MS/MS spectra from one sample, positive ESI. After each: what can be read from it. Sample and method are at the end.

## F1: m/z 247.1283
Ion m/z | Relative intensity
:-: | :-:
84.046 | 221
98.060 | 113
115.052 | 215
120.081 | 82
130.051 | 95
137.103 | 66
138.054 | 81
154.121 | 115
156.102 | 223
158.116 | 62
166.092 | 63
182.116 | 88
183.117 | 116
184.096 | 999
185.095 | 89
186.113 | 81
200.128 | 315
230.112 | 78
Tentative composition C10H19N2O5+. Estimated probability 0.59. Retention time: 0.4 min.
Possible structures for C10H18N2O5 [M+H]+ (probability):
gamma-glutamylvaline, CC(C)C(NC(=O)CCC(N)C(=O)O)C(=O)O 0.40
something else 0.60
Annotated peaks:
m/z 98.060 C5H8NO+ (C5H11NO4 lost)
m/z 120.081 C8H10N+ (C2H9NO5 lost)
m/z 138.054 C7H8NO2+ (C3H11NO3 lost)
m/z 156.102 C8H14NO2+ (C2H5NO3 lost)
m/z 184.096 C9H14NO3+ (CH5NO2 lost)
m/z 186.113 C9H16NO3+ (CH3NO2 lost)

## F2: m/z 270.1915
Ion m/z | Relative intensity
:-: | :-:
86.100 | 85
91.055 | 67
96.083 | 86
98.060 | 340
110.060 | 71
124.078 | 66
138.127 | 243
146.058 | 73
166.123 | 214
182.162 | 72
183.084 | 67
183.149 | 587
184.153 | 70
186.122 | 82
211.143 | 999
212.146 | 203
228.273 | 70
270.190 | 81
Tentatively cyclo(L-Leu-Arg), CC(C)CC1NC(=O)C(CCCNC(=N)N)NC1=O or a related isomer (C12H23N5O2, [M+H]+). Estimated probability 0.56. Retention time: 0.7 min.
Possible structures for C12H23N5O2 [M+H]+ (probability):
cyclo(L-Leu-Arg), CC(C)CC1NC(=O)C(CCCNC(=N)N)NC1=O 0.56
CCC(C)C1NC(=O)C(CCCNC(=N)N)NC1=O (in silico) 0.05
something else 0.39
Annotated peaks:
m/z 98.060 C5H8NO+ (C7H16N4O lost)
m/z 110.060 C6H8NO+ (C6H16N4O lost)
m/z 138.127 C9H16N+ (C3H8N4O2 lost)
m/z 166.123 C10H16NO+ (C2H8N4O lost)
m/z 183.149 C10H19N2O+ (C2H5N3O lost)
m/z 211.143 C11H19N2O2+ (CH5N3 lost)
m/z 270.190 C12H24N5O2+ (precursor)

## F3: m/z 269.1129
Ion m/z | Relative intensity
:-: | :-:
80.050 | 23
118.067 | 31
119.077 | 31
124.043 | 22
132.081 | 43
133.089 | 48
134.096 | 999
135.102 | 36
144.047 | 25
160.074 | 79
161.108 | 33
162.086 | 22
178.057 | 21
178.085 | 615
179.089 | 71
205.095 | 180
Ion formula C12H17N2O5+; adduct and structure open. A better scan would help confirm this. Estimated probability 0.95. Retention time: 1.8 min.
Annotated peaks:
m/z 132.081 C9H10N+ (C3H7NO5 lost)
m/z 134.096 C9H12N+ (C3H5NO5 lost)
m/z 178.085 C10H12NO2+ (C2H5NO3 lost)

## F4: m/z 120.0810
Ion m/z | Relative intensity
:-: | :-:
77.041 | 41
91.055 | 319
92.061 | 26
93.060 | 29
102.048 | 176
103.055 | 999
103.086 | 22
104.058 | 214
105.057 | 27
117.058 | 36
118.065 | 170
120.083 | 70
Ion formula C8H10N+; adduct and structure open. A better scan would help confirm this. Estimated probability 0.97. Retention time: 0.5 min.
Annotated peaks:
m/z 91.055 C7H7+ (CH3N lost)
m/z 103.055 C8H7+ (NH3 lost)

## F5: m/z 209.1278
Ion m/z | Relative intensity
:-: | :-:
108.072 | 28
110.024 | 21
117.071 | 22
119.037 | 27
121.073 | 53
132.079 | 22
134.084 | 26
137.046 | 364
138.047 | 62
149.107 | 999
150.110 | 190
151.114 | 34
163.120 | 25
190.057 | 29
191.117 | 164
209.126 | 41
Tentative composition C11H17N2O2+. Estimated probability 0.76. Retention time: 0.6 min.
Annotated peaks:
m/z 137.046 C7H7NO2+•
m/z 149.107 C9H13N2+ (C2H4O2 lost)
m/z 191.117 C11H15N2O+ (H2O lost)
m/z 209.126 C11H17N2O2+ (precursor)

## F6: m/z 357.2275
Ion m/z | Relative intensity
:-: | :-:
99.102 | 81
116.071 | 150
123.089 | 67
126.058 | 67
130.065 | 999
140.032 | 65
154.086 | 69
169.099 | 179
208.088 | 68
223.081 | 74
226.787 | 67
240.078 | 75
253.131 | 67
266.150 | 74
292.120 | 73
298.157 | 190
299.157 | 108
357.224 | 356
Small ions: 154.086 C8H12NO2+, 130.065 C9H8N+. Possible markers: 130.065 (indole methylene). Retention time: 1.0 min.

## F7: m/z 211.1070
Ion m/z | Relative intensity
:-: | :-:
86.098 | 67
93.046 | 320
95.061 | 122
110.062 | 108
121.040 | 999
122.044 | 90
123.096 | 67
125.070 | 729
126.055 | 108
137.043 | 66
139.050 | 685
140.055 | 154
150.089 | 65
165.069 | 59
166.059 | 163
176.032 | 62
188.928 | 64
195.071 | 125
Likely formula C10H14N2O3 ([M+H]+, ion C10H15N2O3+). A better scan would help confirm this. Estimated probability 0.75. Retention time: 0.4 min.
Annotated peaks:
m/z 93.046 C5H5N2+ (C5H10O3 lost)
m/z 121.040 C6H5N2O+ (C4H10O2 lost)
m/z 125.070 C6H9N2O+ (C4H6O2 lost)
m/z 126.055 C6H8NO2+ (C4H7NO lost)
m/z 139.050 C6H7N2O2+ (C4H8O lost)

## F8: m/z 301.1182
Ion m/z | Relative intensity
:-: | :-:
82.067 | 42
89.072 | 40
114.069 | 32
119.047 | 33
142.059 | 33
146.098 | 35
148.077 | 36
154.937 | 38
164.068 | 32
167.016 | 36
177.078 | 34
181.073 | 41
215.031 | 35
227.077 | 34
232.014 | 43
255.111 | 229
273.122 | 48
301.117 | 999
Tentative composition C16H17N2O4+. A better scan would help confirm this. Retention time: 1.3 min.

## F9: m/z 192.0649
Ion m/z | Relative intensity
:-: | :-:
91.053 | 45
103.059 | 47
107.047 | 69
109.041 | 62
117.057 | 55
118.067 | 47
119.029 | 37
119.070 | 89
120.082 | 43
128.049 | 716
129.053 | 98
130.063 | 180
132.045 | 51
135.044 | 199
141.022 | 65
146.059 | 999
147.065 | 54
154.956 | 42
[M+H]+ of C10H9NO3, probably (2-oxo-2,3-dihydro-1H-indol-3-yl)acetic acid, O=C(O)CC1C(O)=Nc2ccccc21. Class: Indoles and derivatives. Estimated probability 0.84. Retention time: 2.3 min.
Possible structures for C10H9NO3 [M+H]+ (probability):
(2-oxo-2,3-dihydro-1H-indol-3-yl)acetic acid, O=C(O)CC1C(O)=Nc2ccccc21 0.84
something else 0.16
Annotated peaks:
m/z 91.053 C7H7+ benzyl/tropylium
m/z 128.049 C9H6N+ (CH2O2 + H2O lost)
m/z 132.045 C8H6NO+ (C2H4O2 lost)
m/z 135.044 C8H7O2+ (C2H3NO lost)
m/z 146.059 C9H8NO+ (CH2O2 lost)

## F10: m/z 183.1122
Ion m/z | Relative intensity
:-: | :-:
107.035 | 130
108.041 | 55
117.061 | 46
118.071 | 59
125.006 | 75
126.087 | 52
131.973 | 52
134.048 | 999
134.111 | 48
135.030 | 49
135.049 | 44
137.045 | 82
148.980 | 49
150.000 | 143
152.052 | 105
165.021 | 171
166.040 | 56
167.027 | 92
Tentative composition C9H15N2O2+. Retention time: 0.8 min.

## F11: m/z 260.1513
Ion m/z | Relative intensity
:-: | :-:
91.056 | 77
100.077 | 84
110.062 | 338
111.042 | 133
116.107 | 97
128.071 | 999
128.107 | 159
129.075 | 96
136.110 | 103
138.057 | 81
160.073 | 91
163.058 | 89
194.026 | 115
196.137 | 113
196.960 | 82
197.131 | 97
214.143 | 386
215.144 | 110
Small ions: 116.107 C6H14NO+. Retention time: 0.6 min.

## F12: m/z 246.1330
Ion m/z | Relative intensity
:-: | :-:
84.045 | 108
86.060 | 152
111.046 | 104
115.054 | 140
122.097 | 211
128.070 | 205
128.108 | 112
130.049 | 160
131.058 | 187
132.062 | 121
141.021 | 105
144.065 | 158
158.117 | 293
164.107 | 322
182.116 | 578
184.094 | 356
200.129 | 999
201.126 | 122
Tentative composition C11H20NO5+. Retention time: 0.4 min.

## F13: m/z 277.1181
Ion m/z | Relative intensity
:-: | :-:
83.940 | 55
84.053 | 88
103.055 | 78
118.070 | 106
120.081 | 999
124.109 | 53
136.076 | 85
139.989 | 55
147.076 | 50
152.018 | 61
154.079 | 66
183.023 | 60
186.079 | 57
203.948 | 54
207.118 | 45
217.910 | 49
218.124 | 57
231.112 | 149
Likely formula C14H16N2O4 ([M+H]+, ion C14H17N2O4+). Estimated probability 0.84. Retention time: 2.1 min.
Annotated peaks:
m/z 120.081 C8H10N+ (C6H7NO4 lost)
m/z 136.076 C8H10NO+ (C6H7NO3 lost)
m/z 147.076 C5H11N2O3+ (C9H6O lost)
m/z 231.112 C13H15N2O2+ (CH2O2 lost)

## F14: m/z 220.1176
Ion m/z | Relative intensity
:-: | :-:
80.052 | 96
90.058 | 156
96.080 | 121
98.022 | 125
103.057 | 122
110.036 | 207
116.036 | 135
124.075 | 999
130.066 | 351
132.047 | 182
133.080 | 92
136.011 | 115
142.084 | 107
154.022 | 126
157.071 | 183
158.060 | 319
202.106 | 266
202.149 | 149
[M+H]+ of C9H17NO5; best candidate, uncertain: pantothenic acid, CC(C)(CO)C(O)C(=O)NCCC(=O)O. Retention time: 0.5 min.

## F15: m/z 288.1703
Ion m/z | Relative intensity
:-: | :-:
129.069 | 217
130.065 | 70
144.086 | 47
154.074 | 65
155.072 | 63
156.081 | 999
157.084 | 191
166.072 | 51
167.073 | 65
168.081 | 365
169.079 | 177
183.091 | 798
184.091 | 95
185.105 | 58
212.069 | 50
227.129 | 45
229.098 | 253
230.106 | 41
Tentative composition C16H22N3O2+. Estimated probability 0.62. Retention time: 2.0 min.
Annotated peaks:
m/z 129.069 C10H9+ (C6H13N3O2 lost)
m/z 130.065 C9H8N+ (C7H14N2O2 lost)
m/z 156.081 C11H10N+ (C5H12N2O2 lost)
m/z 168.081 C12H10N+ (C4H12N2O2 lost)
m/z 183.091 C12H11N2+ (C4H11NO2 lost)
m/z 229.098 C13H13N2O2+ (C3H9N lost)

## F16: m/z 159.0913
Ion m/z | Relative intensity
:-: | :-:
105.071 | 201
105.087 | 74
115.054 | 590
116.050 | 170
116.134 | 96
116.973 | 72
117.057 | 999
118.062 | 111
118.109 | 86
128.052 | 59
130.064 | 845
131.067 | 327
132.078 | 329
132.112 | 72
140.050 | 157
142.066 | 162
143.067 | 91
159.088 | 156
Likely formula C10H10N2 ([M+H]+, ion C10H11N2+). Class: Indoles and derivatives. A better scan would help confirm this. Estimated probability 0.88. Retention time: 0.9 min.
Possible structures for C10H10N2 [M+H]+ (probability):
1,2,3,4-tetrahydropyrrolo[2,3-b]indole, c1ccc2c3c([nH]c2c1)NCC3 0.35
3-(aziridin-2-yl)-1H-indole, c1ccc2c(C3CN3)c[nH]c2c1 0.13
2-(1H-indol-3-yl)ethanimine, N=CCc1c[nH]c2ccccc12 0.07
something else 0.45
Annotated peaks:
m/z 115.054 C9H7+ (CH4N2 lost)
m/z 116.050 C8H6N+ (C2H5N lost)
m/z 117.057 C8H7N+•
m/z 130.064 C9H8N+ (CH3N lost)

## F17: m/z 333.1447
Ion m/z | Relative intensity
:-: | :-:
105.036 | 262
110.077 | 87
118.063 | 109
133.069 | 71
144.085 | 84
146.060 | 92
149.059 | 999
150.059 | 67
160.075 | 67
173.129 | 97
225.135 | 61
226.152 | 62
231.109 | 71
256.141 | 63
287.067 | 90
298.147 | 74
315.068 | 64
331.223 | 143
Likely formula C17H20N2O5 ([M+H]+, ion C17H21N2O5+). Class: Carboxylic acids and derivatives. A better scan would help confirm this. Estimated probability 0.87. Retention time: 2.2 min.
Possible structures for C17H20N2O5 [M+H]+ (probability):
O=C(O)CCCCC(=O)NC(Cc1c[nH]c2ccccc12)C(=O)O (in silico) 0.11
CC(CCC(=O)NC(Cc1c[nH]c2ccccc12)C(=O)O)C(=O)O 0.08
CC(CCC(=O)O)C(=O)NC(Cc1c[nH]c2ccccc12)C(=O)O 0.08
CCOC(=O)CCC(=O)NC(Cc1c[nH]c2ccccc12)C(=O)O 0.05
something else 0.68
Annotated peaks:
m/z 146.060 C9H8NO+ (C8H13NO4 lost)
m/z 149.059 C9H9O2+ (C8H12N2O3 lost)
m/z 160.075 C10H10NO+ (C7H11NO4 lost)

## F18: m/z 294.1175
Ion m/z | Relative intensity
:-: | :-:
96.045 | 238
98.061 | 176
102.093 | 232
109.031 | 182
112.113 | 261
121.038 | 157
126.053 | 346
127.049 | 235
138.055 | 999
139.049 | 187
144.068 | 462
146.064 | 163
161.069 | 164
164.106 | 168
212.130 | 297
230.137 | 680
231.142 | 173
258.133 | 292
[M+H]+ of C11H19NO8; best candidate, uncertain: N-Acetylmuramic Acid, CC(=O)NC1C(O)OC(CO)C(O)C1OC(C)C(=O)O. Retention time: 0.4 min.

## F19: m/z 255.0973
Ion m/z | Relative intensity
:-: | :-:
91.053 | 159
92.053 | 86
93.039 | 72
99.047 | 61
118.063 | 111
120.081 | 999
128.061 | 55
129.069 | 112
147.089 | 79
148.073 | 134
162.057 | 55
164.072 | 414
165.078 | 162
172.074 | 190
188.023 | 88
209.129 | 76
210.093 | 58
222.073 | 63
Ion formula C11H15N2O5+; adduct and structure open. A better scan would help confirm this. Estimated probability 0.96. Retention time: 1.0 min.
Annotated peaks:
m/z 91.053 C7H7+ (C4H8N2O5 lost)
m/z 120.081 C8H10N+ (C3H5NO5 lost)
m/z 129.069 C10H9+ (CH6N2O5 lost)

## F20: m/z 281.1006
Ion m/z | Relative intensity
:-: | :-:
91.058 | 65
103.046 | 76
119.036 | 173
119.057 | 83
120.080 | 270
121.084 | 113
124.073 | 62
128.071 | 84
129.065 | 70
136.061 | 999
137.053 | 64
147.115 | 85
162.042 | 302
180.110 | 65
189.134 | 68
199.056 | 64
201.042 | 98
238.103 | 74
Small ions: 128.071 C6H10NO2+, 120.080 C8H10N+. Possible markers: 120.080 (phenylalanine immonium). Retention time: 1.0 min.

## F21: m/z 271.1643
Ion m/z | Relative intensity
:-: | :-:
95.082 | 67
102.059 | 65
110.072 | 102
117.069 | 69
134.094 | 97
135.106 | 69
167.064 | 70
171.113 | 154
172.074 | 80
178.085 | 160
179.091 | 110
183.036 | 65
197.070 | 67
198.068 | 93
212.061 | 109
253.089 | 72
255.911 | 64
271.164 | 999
Tentative composition C13H23N2O4+. A better scan would help confirm this. Retention time: 1.7 min.

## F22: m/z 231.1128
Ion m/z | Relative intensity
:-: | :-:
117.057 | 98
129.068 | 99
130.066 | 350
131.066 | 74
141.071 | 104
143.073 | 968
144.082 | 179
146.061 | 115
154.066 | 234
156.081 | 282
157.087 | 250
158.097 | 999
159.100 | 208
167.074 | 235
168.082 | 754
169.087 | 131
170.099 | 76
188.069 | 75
Ion formula C13H15N2O2+; adduct and structure open. A better scan would help confirm this. Retention time: 1.7 min.

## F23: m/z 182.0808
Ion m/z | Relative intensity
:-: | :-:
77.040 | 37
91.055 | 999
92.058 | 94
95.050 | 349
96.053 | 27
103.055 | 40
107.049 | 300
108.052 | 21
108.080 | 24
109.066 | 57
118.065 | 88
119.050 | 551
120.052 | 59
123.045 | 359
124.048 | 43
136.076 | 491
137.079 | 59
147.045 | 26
Ion formula C9H12NO3+; adduct and structure open. Class: Carboxylic acids and derivatives. A better scan would help confirm this. Estimated probability 0.98. Retention time: 0.4 min.
Annotated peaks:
m/z 103.055 C8H7+ (CH5NO3 lost)
m/z 107.049 C7H7O+ (C2H5NO2 lost)
m/z 118.065 C8H8N+ (CH2O2 + H2O lost)
m/z 119.050 C8H7O+ (CH5NO2 lost)
m/z 123.045 C7H7O2+ (C2H5NO lost)
m/z 136.076 C8H10NO+ (CH2O2 lost)

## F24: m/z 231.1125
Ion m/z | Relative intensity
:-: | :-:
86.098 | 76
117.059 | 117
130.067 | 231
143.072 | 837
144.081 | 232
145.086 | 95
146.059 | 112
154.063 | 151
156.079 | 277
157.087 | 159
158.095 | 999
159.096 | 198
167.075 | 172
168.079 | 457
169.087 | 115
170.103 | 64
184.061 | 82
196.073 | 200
Ion formula C13H15N2O2+; adduct and structure open. A better scan would help confirm this. Retention time: 2.2 min.

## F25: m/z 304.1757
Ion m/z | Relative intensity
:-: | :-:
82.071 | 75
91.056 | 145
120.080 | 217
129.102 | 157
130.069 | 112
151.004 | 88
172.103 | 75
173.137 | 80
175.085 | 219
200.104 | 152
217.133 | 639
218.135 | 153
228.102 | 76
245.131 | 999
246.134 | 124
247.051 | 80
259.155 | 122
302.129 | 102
Tentative composition C15H22N5O2+. Retention time: 1.2 min.

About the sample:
Organism: Mus musculus
Instrument: impact
Sample metadata: method: C18 RP-UHPLC, Bruker Maxis Impact, positive ESI; health: healthy; extract: methanol-water (1:1); material: caecum tissue
Study: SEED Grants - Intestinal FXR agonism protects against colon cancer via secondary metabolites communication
